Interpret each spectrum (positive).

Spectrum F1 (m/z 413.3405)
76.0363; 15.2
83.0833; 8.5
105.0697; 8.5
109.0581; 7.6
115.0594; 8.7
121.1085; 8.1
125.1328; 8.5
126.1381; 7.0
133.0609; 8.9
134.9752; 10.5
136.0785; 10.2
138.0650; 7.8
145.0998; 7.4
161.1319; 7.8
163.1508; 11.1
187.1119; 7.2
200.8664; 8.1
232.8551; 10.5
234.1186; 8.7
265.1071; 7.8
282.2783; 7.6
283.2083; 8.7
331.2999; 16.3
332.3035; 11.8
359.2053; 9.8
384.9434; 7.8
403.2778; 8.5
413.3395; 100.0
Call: Best ion formula, uncertain: C28H45O2+. Observed at 471 s.

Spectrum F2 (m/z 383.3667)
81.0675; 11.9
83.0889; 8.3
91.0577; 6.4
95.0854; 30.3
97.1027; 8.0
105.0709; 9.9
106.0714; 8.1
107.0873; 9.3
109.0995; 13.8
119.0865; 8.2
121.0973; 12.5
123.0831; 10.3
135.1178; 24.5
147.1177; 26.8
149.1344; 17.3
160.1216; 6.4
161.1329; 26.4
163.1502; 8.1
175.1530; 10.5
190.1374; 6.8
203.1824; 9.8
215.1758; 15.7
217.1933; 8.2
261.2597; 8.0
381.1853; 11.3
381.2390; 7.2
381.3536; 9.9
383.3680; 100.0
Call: Best ion formula, uncertain: C28H47+. Observed at 588 s.

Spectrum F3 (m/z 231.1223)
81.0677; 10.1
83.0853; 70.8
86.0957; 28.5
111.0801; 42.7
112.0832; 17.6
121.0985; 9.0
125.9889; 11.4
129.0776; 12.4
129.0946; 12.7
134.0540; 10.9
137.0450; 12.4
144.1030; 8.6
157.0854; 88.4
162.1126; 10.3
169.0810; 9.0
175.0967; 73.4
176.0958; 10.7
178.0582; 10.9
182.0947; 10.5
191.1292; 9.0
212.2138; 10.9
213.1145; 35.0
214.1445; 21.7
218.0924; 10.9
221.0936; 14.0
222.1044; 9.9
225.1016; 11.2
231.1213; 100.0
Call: Low-mass fragments fit 162.1126 C7H16NO3+, 157.0854 C8H13O3+, 111.0801 C7H11O+, 86.0957 C5H12N+, 83.0853 C6H11+. Commonly read as 86.0957 (leucine or isoleucine immonium), though other structures fit. Observed at 169 s.

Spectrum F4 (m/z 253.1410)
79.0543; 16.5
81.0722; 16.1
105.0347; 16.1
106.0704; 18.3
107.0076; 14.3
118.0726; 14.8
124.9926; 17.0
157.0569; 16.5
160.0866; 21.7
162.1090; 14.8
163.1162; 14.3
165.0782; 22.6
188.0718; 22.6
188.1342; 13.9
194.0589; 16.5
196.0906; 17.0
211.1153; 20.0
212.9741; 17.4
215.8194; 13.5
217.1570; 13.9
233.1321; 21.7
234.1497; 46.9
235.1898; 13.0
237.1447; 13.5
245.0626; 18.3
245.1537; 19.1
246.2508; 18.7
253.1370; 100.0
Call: Low-mass fragments fit 160.0866 C9H10N3+. Observed at 241 s.

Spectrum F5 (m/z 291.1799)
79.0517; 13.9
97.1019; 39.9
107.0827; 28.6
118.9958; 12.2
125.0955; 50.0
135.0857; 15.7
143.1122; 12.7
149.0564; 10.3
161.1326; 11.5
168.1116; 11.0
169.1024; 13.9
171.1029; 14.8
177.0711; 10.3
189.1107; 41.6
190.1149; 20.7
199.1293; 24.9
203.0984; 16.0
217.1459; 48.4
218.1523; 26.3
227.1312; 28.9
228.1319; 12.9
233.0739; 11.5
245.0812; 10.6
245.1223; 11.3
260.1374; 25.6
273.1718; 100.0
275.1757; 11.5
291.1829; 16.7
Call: Ion C14H27O6+, likely [M+H]+ of C14H26O6; structure open. Some main peaks are unassigned, so the spectrum may be mixed. Observed at 205 s.

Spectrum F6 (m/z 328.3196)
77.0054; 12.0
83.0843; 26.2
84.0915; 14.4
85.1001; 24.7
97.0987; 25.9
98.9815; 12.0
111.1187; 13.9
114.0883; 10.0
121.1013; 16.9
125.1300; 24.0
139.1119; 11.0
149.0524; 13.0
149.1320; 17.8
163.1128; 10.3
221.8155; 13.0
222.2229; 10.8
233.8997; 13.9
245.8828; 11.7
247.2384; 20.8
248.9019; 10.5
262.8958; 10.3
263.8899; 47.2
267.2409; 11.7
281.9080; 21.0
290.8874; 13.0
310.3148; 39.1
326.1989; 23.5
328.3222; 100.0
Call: Low-mass fragments fit 121.1013 C9H13+. Observed at 449 s.

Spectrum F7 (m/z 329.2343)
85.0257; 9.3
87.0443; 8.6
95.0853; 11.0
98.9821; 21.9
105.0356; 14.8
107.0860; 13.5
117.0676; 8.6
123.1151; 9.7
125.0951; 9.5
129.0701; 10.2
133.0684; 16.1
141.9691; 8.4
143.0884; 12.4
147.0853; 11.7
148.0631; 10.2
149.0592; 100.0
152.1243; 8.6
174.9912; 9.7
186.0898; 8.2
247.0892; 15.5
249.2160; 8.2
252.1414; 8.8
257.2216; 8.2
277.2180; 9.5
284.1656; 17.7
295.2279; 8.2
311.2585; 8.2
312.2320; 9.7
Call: Low-mass fragments fit 129.0701 C10H9+, 95.0853 C7H11+, 87.0443 C4H7O2+. Observed at 273 s.

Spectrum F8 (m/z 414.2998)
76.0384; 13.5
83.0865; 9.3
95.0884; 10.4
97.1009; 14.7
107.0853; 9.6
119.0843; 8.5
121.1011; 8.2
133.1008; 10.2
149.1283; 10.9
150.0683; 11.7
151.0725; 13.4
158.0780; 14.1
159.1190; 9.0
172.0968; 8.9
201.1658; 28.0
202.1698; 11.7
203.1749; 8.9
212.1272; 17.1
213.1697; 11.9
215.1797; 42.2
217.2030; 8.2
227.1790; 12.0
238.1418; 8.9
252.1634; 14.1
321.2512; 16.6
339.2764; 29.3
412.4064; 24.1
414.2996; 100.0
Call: Composition C26H40NO3+; not identified further. Observed at 566 s.

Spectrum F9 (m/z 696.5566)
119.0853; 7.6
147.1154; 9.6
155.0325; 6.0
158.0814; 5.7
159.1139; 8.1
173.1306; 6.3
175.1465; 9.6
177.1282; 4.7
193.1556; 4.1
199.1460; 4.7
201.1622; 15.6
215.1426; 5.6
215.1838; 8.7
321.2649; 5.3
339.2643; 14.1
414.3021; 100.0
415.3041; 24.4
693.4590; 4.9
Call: Ion C44H74NO5+, likely [M+NH4]+ of C44H70O5; structure open. Observed at 566 s.

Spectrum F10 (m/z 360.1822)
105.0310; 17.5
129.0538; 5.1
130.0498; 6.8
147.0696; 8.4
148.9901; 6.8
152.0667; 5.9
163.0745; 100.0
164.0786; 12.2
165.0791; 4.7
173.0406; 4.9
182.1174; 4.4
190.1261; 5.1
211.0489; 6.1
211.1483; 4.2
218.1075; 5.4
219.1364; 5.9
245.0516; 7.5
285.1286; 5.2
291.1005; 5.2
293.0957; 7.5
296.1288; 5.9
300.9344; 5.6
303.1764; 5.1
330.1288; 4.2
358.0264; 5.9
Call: Composition C20H26NO5+; not identified further. A better scan would help confirm this. Observed at 91 s.
Peak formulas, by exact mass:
- 211.1483 C16H19+
- 182.1174 C10H16NO2+
- 163.0745 C10H11O2+
- 130.0498 C5H8NO3+
- 129.0538 C6H9O3+

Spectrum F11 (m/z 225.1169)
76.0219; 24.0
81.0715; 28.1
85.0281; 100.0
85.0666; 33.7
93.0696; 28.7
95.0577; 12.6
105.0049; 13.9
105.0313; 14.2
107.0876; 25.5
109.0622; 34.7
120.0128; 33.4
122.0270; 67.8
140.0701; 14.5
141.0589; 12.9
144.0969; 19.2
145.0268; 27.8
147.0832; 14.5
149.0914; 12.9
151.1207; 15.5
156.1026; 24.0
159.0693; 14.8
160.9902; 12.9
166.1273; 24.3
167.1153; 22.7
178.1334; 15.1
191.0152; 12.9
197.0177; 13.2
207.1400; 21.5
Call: Low-mass fragments fit 149.0914 C5H13N2O3+, 93.0696 C7H9+. Observed at 161 s.

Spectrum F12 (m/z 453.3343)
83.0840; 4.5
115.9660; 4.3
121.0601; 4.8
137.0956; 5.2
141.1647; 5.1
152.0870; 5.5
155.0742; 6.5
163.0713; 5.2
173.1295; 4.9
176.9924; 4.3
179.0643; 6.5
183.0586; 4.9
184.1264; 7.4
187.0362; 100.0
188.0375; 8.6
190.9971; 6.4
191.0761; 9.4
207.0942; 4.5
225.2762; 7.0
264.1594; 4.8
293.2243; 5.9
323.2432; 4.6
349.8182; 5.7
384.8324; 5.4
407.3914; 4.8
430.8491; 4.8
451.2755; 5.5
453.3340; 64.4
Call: Best ion formula, uncertain: C28H46NaO3+. This ion alone may not settle the call. Observed at 551 s.
Peak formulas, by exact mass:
- 453.3340 C28H46NaO3+ (precursor)
- 187.0362 C9H8NaO3+
- 137.0956 C9H13O+

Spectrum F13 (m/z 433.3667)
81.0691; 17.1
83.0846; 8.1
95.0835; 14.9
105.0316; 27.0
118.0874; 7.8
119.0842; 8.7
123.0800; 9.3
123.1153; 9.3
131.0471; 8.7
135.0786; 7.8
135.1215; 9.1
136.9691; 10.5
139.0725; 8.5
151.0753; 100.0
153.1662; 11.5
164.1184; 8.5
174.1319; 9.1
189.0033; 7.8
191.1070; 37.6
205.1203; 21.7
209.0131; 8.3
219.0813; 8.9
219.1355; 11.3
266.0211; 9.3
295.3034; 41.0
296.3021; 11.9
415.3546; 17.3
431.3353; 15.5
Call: Best ion formula, uncertain: C28H49O3+. Likely class: Prenol lipids. Observed at 404 s.
Peak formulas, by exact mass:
- 415.3546 C28H47O2+ (loss of H2O)
- 191.1070 C12H15O2+
- 151.0753 C9H11O2+
- 123.0800 C8H11O+
- 119.0842 C9H11+
- 83.0846 C6H11+
- 81.0691 C6H9+

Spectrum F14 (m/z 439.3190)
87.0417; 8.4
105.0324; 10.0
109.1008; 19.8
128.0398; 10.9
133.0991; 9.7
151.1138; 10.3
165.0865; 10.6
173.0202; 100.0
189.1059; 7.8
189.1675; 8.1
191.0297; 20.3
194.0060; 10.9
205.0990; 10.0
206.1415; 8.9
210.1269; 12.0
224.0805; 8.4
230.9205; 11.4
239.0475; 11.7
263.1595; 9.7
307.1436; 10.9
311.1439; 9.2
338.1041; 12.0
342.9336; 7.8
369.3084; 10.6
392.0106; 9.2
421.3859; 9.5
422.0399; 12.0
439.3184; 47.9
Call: Best ion formula, uncertain: C27H44NaO3+. Observed at 544 s.

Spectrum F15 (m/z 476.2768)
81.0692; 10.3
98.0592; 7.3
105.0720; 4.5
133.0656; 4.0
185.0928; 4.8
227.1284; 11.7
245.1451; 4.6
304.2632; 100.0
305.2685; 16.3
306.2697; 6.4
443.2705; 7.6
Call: Best ion formula, uncertain: C23H43NO7P+. Observed at 271 s.
Peak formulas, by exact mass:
- 304.2632 C20H34NO+
- 185.0928 C6H18O4P+
- 98.0592 C5H8NO+
- 81.0692 C6H9+
Possible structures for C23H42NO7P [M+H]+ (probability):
- GP-NAE 18:3, CCC=CCC=CCC=CCCCCCCCC(=O)NCCOP(=O)(O)OCC(O)CO 0.37
- CCC=CCC=CCC=CCCCCCCCC(=O)C(CN)OP(=O)(O)OCC(O)CO 0.03
- something else 0.60

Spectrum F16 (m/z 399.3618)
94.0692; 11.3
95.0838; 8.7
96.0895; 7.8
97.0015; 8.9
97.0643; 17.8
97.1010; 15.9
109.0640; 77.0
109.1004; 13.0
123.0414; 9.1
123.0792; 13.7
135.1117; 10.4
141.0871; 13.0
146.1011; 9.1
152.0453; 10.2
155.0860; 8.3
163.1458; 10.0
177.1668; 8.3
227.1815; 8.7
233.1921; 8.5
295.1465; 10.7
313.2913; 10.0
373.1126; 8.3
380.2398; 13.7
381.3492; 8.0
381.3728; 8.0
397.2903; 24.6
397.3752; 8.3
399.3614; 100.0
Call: Composition C28H47O+; not identified further. Observed at 571 s.

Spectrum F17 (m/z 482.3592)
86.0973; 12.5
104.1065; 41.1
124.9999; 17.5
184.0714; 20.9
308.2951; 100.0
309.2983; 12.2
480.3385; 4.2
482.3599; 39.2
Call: Best ion formula, uncertain: C24H53NO6P+. A better scan would help confirm this. Observed at 322 s.

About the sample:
Source: Homo sapiens
Mass spectrometer: maXis
This injection: extract: ethanol extraction; material: stool; recent antibiotic use: <6 months
Title: CMI - UVA Fecal Metabolomics 10.11.2018
Tags: CMI, GNPS, Fecal, Metabolomics
